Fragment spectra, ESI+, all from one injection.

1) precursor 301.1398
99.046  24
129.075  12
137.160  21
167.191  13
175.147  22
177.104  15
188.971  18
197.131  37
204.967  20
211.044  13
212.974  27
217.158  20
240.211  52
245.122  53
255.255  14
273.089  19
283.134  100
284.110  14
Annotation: Best ion formula, uncertain: C16H22NaO4+. This scan alone may not settle the call. Eluted at 1721 s.

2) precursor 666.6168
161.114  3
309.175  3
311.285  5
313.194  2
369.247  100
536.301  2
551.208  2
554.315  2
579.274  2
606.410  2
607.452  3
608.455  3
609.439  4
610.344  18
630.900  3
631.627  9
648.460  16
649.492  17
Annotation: Best ion formula, uncertain: C45H80NO2+. This scan alone may not settle the call. Much of the strong signal is not assigned to this ion. Eluted at 1723 s.

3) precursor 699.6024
109.101  2
135.117  2
147.117  4 C11H15+
149.132  3
161.132  4 C12H17+
175.148  2
303.229  92 C18H32NaO2+
397.383  13 C29H49+
699.604  100 precursor
Annotation: Likely SE 29:1/18:2, CCCCCC=CCC=CCCCCCCCC(=O)OC1CCC2(C)C(=CCC3C2CCC2(C)C(C(C)CCC(CC)C(C)C)CCC32)C1 or a close isomer (C47H80O2, [M+Na]+). Likely class: Steroids and steroid derivatives. Confidence 0.80. Eluted at 1725 s.
Possible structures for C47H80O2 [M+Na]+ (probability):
SE 29:1/18:2, CCCCCC=CCC=CCCCCCCCC(=O)OC1CCC2(C)C(=CCC3C2CCC2(C)C(C(C)CCC(CC)C(C)C)CCC32)C1 (80%)
not listed (20%)

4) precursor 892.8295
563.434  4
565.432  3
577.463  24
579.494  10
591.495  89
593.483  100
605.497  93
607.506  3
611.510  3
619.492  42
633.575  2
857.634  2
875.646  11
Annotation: Best ion formula, uncertain: C56H110NO6+. Much of the strong signal is not assigned to this ion. Eluted at 1730 s.

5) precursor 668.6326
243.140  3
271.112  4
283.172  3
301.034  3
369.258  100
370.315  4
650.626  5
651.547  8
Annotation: Best ion formula, uncertain: C45H82NO2+. This scan alone may not settle the call. Much of the strong signal is not assigned to this ion. Eluted at 1733 s.

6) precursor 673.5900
147.117  2
149.133  1
161.132  2
305.245  61 C18H34NaO2+
369.352  11 C27H45+
673.589  100 precursor
Annotation: Likely formula C45H78O2 ([M+Na]+, ion C45H78NaO2+). Likely class: Steroids and steroid derivatives. Confidence 0.81. Eluted at 1733 s.

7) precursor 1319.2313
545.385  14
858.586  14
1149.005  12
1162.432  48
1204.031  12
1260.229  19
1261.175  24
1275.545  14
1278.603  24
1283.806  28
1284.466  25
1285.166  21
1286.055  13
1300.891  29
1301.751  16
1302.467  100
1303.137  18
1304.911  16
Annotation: Best ion formula, uncertain: C90H160NO4+. Another ion of the same compound would help confirm this. Much of the strong signal is not assigned to this ion. Eluted at 1735 s.

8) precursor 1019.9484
95.085  8 C7H11+
109.101  9 C8H13+
121.101  5 C9H13+
123.117  5 C9H15+
133.101  5 C10H13+
135.117  8 C10H15+
137.132  5 C10H17+
147.117  10 C11H15+
149.133  11 C11H17+
161.132  10 C12H17+
175.148  8 C13H19+
215.179  5 C16H23+
369.351  33 C27H45+
689.620  8 C48H81O2+
697.663  6 C51H85+
737.696  13 C54H89+
743.669  5 C52H87O2+
1019.949  100 precursor
Annotation: Likely formula C72H122O2 ([M+H]+, ion C72H123O2+). This scan alone may not settle the call. Confidence 0.71. Eluted at 1736 s.
Possible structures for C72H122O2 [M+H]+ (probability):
CC(C)CCCC(C)C1CCC2C3CC=C4CC(CCCCCCCCC=CCCCCCCCC(=O)OC5CCC6(C)C(=CCC7C6CCC6(C)C(C(C)CCCC(C)C)CCC76)C5)CCC4(C)C3CCC12C (25%)
not listed (75%)

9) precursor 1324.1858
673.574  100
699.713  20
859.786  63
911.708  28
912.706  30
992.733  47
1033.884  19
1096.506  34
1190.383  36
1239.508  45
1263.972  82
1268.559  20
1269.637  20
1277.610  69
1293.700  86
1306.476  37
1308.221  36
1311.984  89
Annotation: Best ion formula, uncertain: C90H156NaO4+. Another ion of the same compound would help confirm this. Eluted at 1737 s.

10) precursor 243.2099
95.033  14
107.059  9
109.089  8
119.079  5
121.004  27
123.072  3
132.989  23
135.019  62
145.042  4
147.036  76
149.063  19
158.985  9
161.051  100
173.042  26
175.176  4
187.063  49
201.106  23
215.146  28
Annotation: Ion formula C18H27+; adduct and structure open. This scan alone may not settle the call. Much of the strong signal is not assigned to this ion. Eluted at 1740 s.

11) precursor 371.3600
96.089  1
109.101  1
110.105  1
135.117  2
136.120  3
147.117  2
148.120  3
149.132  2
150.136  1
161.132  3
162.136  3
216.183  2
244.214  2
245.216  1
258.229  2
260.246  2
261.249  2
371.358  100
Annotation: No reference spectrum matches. No formula scored well. Low-mass fragments fit 161.132 C12H17+, 149.132 C11H17+, 147.117 C11H15+, 135.117 C10H15+, 109.101 C8H13+. Eluted at 1744 s.

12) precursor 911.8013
95.085  1 C7H11+
97.101  1 C7H13+
109.101  1 C8H13+
265.253  1 C18H33O+
267.269  1 C18H35O+
577.519  3 C37H69O4+
599.501  3 C37H68NaO4+
605.551  13 C39H73O4+
606.554  2
607.566  8 C39H75O4+
608.570  1
627.532  14 C39H72NaO4+
628.536  2
629.549  7
630.553  1
633.582  3 C41H77O4+
655.565  3 C41H76NaO4+
911.804  100 precursor
Annotation: Likely formula C57H108O6 ([M+Na]+, ion C57H108NaO6+). Likely class: Glycerolipids. Confidence 0.87. Eluted at 1747 s.

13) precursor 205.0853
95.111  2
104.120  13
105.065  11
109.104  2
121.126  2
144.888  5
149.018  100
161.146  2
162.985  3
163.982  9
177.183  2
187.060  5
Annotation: Ion formula C12H13O3+; adduct and structure open. This scan alone may not settle the call. Much of the strong signal is not assigned to this ion. Eluted at 1750 s.

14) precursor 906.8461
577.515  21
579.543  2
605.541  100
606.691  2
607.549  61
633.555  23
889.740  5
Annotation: Best ion formula, uncertain: C57H112NO6+. This scan alone may not settle the call. Eluted at 1753 s.

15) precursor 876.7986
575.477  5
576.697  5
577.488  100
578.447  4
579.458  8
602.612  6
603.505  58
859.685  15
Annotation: Best ion formula, uncertain: C55H106NO6+. Eluted at 1754 s.

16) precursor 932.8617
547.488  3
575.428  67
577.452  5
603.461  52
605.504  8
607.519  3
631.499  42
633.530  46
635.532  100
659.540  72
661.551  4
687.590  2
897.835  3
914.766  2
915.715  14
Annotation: Best ion formula, uncertain: C59H114NO6+. Much of the strong signal is not assigned to this ion. Eluted at 1757 s.

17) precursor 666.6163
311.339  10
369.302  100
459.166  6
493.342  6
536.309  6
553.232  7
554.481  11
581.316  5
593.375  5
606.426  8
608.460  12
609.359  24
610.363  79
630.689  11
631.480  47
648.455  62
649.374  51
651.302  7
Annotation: Best ion formula, uncertain: C45H80NO2+. This scan alone may not settle the call. Much of the strong signal is not assigned to this ion. Eluted at 1761 s.

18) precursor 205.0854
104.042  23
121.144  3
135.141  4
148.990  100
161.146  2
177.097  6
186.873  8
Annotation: Best ion formula, uncertain: C12H13O3+. This scan alone may not settle the call. Much of the strong signal is not assigned to this ion. Eluted at 1773 s.

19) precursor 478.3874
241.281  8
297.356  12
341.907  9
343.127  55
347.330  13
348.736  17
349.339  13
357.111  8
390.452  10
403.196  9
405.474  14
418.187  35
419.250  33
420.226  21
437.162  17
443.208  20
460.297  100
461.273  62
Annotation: Best ion formula, uncertain: C29H52NO4+. This scan alone may not settle the call. Much of the strong signal is not assigned to this ion. Eluted at 1776 s.

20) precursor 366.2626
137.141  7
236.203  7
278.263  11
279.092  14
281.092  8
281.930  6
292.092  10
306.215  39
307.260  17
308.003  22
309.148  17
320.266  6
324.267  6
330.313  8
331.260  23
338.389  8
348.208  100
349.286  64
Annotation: Best ion formula, uncertain: C21H36NO4+. This scan alone may not settle the call. Much of the strong signal is not assigned to this ion. Eluted at 1781 s.

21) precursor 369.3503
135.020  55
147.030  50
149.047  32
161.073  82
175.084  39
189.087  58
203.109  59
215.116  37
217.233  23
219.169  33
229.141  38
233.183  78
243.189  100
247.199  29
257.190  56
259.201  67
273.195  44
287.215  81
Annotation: Ion formula C27H45+; adduct and structure open. This scan alone may not settle the call. Much of the strong signal is not assigned to this ion. Eluted at 1785 s.

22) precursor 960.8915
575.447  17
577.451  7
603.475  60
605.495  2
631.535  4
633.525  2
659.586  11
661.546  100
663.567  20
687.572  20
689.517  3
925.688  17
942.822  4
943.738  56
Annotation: Ion formula C61H118NO6+; adduct and structure open. This scan alone may not settle the call. Much of the strong signal is not assigned to this ion. Eluted at 1789 s.

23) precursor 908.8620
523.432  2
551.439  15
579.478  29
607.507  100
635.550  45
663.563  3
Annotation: Ion formula C57H114NO6+; adduct and structure open. This scan alone may not settle the call. Much of the strong signal is not assigned to this ion. Eluted at 1793 s.

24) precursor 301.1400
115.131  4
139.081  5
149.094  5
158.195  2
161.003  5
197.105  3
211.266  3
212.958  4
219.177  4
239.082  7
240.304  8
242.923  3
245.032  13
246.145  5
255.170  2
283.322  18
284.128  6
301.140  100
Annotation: Best ion formula, uncertain: C16H22NaO4+. This scan alone may not settle the call. Eluted at 1795 s.

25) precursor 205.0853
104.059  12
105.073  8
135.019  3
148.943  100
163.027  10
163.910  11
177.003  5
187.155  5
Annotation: Best ion formula, uncertain: C12H13O3+. This scan alone may not settle the call. Much of the strong signal is not assigned to this ion. Eluted at 1807 s.

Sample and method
Organism or sample type: Homo sapiens
MS platform: LTQ Velos ETD
Preparation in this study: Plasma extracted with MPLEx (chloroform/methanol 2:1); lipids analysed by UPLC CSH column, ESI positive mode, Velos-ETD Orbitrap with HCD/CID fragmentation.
Material: blood plasma
Method: LC-MS/MS lipidomics, positive mode
Clinical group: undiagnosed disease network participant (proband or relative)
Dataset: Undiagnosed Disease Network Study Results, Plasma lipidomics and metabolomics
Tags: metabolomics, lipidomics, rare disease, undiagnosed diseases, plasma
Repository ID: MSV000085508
